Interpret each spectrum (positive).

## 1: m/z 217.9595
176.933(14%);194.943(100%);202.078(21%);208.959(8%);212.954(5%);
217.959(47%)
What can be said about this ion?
Likely salt cluster ion: C4H7NO3NaK2+. (p = 0.97). tR 79 s.

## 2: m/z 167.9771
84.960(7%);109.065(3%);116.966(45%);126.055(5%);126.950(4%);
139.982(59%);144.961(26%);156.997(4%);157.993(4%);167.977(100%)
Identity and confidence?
Mass differences fit CO to 139.982. tR 105 s.

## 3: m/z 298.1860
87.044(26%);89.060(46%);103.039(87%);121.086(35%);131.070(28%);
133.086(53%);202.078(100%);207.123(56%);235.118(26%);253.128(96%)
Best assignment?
Mass differences fit C2H7N to 253.128, C3H9NO2 to 207.123. Assigned ions: 253.128 C10H21O7+, 103.039 C4H7O3+. Likely formula C12H24O7 ([M+NH4]+, ion C12H28NO7+). (p = 0.94). tR 140 s.
Possible structures for C12H24O7 [M+NH4]+ (probability): CCOC(=O)COCCOCCOCCOCCO (0.48) | something else (0.52)

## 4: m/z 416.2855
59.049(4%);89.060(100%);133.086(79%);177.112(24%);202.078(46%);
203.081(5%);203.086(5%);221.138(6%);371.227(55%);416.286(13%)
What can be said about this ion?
Mass differences fit C2H7N to 371.227. Assigned ions: 133.086 C6H13O3+, 89.060 C4H9O2+. Likely formula C18H38O9 ([M+NH4]+, ion C18H42NO9+). Class: Organooxygen compounds. (p = 0.82). tR 193 s.
Possible structures for C18H38O9 [M+NH4]+ (probability): 3,6,9,12,15,18,21,24-octaoxahexacosan-1-ol, CCOCCOCCOCCOCCOCCOCCOCCOCCO (0.41) | something else (0.59)

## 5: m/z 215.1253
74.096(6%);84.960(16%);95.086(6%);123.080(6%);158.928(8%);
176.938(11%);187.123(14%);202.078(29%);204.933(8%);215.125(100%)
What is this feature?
Fragments with one fitting formula: 74.096 C4H12N+. tR 192 s.

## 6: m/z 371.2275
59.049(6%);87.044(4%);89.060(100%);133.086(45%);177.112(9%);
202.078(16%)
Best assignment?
Peaks explained: 177.112 C8H17O4+, 133.086 C6H13O3+, 89.060 C4H9O2+, 59.049 C3H7O+. Likely Octaethylene glycol, OCCOCCOCCOCCOCCOCCOCCOCCO (C16H34O9, [M+H]+). Class: Organooxygen compounds. (p = 0.90). tR 193 s.
Possible structures for C16H34O9 [M+H]+ (probability): Octaethylene glycol, OCCOCCOCCOCCOCCOCCOCCOCCO (0.90) | something else (0.10)

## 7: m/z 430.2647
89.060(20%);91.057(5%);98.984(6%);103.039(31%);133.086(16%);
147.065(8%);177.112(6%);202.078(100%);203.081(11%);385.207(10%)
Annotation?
Mass differences fit C2H7N to 385.207. Fragments with one fitting formula: 133.086 C6H13O3+, 103.039 C4H7O3+, 89.060 C4H9O2+. Commonly read as 133.086 (polyethylene glycol unit), 89.060 (polyethylene glycol unit), though other structures fit. tR 199 s.

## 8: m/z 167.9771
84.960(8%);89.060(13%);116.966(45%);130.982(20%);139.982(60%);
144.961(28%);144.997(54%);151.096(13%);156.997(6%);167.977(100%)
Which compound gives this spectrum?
Likely inorganic or metal-containing ion. (p = 0.80). tR 76 s.

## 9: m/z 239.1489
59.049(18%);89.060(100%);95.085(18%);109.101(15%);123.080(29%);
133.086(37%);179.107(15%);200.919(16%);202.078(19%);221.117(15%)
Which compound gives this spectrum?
Assigned ions: 133.086 C6H13O3+, 109.101 C8H13+, 95.085 C7H11+, 89.060 C4H9O2+, 59.049 C3H7O+. Tentative composition C10H23O6+. (p = 0.64). tR 142 s.
Possible structures for C10H22O6 [M+H]+ (probability): pentaethylene glycol, OCCOCCOCCOCCOCCO (0.18) | something else (0.82)

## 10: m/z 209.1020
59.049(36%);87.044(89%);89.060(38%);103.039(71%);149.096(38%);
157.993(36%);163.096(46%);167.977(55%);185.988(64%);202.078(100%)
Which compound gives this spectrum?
Mass differences fit CH2O2 to 163.096. Tentative composition C8H17O6+. This scan alone may not settle the call. tR 116 s.

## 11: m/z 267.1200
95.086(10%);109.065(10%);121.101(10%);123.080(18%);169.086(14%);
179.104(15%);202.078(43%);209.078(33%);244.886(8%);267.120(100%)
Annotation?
Peaks explained: 209.078 C9H14NaO4+, 179.104 C9H16NaO2+. Likely formula C12H20O5 ([M+Na]+, ion C12H20NaO5+). (p = 0.85). tR 175 s.

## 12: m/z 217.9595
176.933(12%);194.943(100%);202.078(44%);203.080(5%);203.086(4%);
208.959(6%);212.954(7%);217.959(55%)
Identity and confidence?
Likely salt cluster ion: C4H7NO3NaK2+. (p = 0.97). tR 141 s.

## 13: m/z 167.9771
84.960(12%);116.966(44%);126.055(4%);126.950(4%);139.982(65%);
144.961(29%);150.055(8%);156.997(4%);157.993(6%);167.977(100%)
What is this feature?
Mass differences fit CO to 139.982. tR 140 s.

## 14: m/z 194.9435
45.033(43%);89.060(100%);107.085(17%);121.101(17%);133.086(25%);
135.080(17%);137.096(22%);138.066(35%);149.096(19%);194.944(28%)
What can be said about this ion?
No annotation. tR 90 s.

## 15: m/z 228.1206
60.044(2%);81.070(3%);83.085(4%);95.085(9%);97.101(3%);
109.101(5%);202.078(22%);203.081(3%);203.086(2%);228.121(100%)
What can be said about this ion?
The ion is C9H19NNaO4+. Another ion of the same compound would help confirm this. tR 115 s.

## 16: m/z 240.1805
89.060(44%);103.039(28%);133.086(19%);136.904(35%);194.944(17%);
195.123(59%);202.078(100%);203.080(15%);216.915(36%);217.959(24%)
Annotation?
Mass differences fit C2H7N to 195.123. The ion is C10H26NO5+. This scan alone may not settle the call. Some main peaks are unassigned, so the spectrum may be mixed. tR 115 s.

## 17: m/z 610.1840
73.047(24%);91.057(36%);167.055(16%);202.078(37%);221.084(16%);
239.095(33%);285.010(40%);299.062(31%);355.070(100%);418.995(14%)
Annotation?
Likely siloxane background ion. (p = 0.95). tR 202 s.

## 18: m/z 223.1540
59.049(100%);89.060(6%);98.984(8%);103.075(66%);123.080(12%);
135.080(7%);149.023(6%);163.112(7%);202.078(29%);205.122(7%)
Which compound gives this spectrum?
Fragment formulas: 135.080 C9H11O+, 103.075 C5H11O2+, 89.060 C4H9O2+, 59.049 C3H7O+. Tentatively Tetraglyme, COCCOCCOCCOCCOC (C10H22O5, [M+H]+). Class: Organooxygen compounds. (p = 0.62). tR 198 s.
Possible structures for C10H22O5 [M+H]+ (probability): Tetraglyme, COCCOCCOCCOCCOC (0.62) | something else (0.38)

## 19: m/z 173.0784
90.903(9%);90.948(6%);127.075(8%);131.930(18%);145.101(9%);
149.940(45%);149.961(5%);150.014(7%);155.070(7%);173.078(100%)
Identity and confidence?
The ion is C6H14NaO4+. Another ion of the same compound would help confirm this. tR 81 s.

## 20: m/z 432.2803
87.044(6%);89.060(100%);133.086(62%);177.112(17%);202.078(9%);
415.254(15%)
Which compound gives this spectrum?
Mass differences fit NH3 to 415.254. Peaks explained: 415.254 C18H39O10+, 177.112 C8H17O4+, 133.086 C6H13O3+, 89.060 C4H9O2+. Likely Nonaethylene glycol, OCCOCCOCCOCCOCCOCCOCCOCCOCCO (C18H38O10, [M+NH4]+). Class: Organooxygen compounds. (p = 0.88). tR 207 s.
Possible structures for C18H38O10 [M+NH4]+ (probability): Nonaethylene glycol, OCCOCCOCCOCCOCCOCCOCCOCCOCCO (0.88) | something else (0.12)

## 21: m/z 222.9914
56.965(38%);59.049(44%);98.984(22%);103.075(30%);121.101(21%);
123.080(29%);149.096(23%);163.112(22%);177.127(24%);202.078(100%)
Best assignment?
No annotation. tR 192 s.

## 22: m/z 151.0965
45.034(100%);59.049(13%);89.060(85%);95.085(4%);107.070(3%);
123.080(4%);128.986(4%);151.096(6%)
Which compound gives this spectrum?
Assigned ions: 89.060 C4H9O2+, 45.034 C2H5O+. Likely Triethylene glycol, OCCOCCOCCO (C6H14O4, [M+H]+). Class: Organooxygen compounds. (p = 0.74). tR 75 s.
Possible structures for C6H14O4 [M+H]+ (probability): Triethylene glycol, OCCOCCOCCO (0.74) | something else (0.26)

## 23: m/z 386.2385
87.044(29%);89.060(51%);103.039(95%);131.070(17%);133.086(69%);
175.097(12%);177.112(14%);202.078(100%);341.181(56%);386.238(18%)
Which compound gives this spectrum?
Mass differences fit C2H7N to 341.181. Assigned ions: 341.181 C14H29O9+, 133.086 C6H13O3+, 103.039 C4H7O3+, 89.060 C4H9O2+. Likely formula C16H32O9 ([M+NH4]+, ion C16H36NO9+). (p = 0.93). tR 182 s.
Possible structures for C16H32O9 [M+NH4]+ (probability): CCOC(=O)COCCOCCOCCOCCOCCOCCO (0.14) | something else (0.86)

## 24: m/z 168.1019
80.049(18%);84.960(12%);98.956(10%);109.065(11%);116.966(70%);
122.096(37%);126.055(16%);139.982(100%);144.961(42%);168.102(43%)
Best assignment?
Mass differences fit C3H6 to 126.055, CH2O2 to 122.096. Tentative composition C9H14NO2+. Possibly formed in the source. tR 108 s.

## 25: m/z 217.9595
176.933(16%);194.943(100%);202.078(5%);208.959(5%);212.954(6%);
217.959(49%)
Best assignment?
Likely salt cluster ion: C4H7NO3NaK2+. (p = 0.97). tR 101 s.

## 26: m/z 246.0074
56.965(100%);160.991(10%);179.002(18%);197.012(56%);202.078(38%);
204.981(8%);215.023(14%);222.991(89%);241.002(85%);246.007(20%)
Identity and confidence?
Likely calcium adduct ion: CaC10H8NO4+. (p = 0.75). tR 193 s.

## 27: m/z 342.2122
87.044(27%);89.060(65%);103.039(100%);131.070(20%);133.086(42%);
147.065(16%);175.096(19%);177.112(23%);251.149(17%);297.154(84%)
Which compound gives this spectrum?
Mass differences fit C2H7N to 297.154, C3H9NO2 to 251.149. Fragment formulas: 297.154 C12H25O8+, 177.112 C8H17O4+, 133.086 C6H13O3+, 103.039 C4H7O3+, 89.060 C4H9O2+, 87.044 C4H7O2+. [M+NH4]+ of C14H28O8; a weak lead is CCOC(=O)COCCOCCOCCOCCOCCO or something close to it. (p = 0.51). tR 164 s.
Possible structures for C14H28O8 [M+NH4]+ (probability): CCOC(=O)COCCOCCOCCOCCOCCO (0.42) | something else (0.58)

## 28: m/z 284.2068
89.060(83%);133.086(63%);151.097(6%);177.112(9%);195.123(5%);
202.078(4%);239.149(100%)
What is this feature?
Mass differences fit C2H7N to 239.149. Fragment formulas: 239.149 C10H23O6+, 151.097 C6H15O4+, 133.086 C6H13O3+, 89.060 C4H9O2+. Tentatively 3,6,9,12,15-Pentaoxaheptadecan-1-ol, CCOCCOCCOCCOCCOCCO (C12H26O6, [M+NH4]+). (p = 0.55). tR 136 s.
Possible structures for C12H26O6 [M+NH4]+ (probability): 3,6,9,12,15-Pentaoxaheptadecan-1-ol, CCOCCOCCOCCOCCOCCO (0.55) | something else (0.45)

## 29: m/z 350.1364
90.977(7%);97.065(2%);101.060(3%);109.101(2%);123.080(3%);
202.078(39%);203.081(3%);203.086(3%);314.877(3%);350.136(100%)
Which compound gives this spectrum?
Fragments with one fitting formula: 109.101 C8H13+, 101.060 C5H9O2+, 97.065 C6H9O+. tR 177 s.

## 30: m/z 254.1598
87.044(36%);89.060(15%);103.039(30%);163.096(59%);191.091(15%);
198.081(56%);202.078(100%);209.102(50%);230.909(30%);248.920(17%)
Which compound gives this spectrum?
Mass differences fit C2H7N to 209.102, C3H9NO2 to 163.096. Tentative composition C10H24NO6+. The call may need more than this one scan. (p = 0.79). tR 115 s.

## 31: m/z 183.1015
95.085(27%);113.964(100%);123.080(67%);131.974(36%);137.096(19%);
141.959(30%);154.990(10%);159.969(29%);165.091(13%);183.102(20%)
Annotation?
Mass differences fit H2O to 165.091. Tentative composition C10H15O3+. Possibly formed in the source. Some main peaks are unassigned, so the spectrum may be mixed. tR 139 s.

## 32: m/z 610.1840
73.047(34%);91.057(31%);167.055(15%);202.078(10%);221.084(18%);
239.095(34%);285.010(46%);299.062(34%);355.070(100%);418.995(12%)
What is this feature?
Likely siloxane background ion. (p = 0.95). tR 138 s.

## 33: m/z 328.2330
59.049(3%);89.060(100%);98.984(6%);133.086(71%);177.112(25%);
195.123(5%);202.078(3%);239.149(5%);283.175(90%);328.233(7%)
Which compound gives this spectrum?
Mass differences fit C2H7N to 283.175. Fragments: 283.175 C12H27O7+, 177.112 C8H17O4+, 133.086 C6H13O3+, 89.060 C4H9O2+. Tentatively CCOCCOCCOCCOCCOCCOCCO (C14H30O7, [M+NH4]+). Class: Organooxygen compounds. (p = 0.63). tR 158 s.
Possible structures for C14H30O7 [M+NH4]+ (probability): CCOCCOCCOCCOCCOCCOCCO (0.63) | something else (0.37)

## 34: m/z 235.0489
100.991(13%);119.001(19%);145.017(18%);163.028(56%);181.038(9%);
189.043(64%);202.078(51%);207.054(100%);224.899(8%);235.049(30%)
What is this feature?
Likely metal adduct ion. (p = 0.90). tR 76 s.

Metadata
Mass spectrometer: Orbitrap Exploris 120
Sample metadata: method: positive mode, MS2, Orbitrap Exploris 120; run type: blank
Title: DOM Interlab LCMS Study - Lab 19
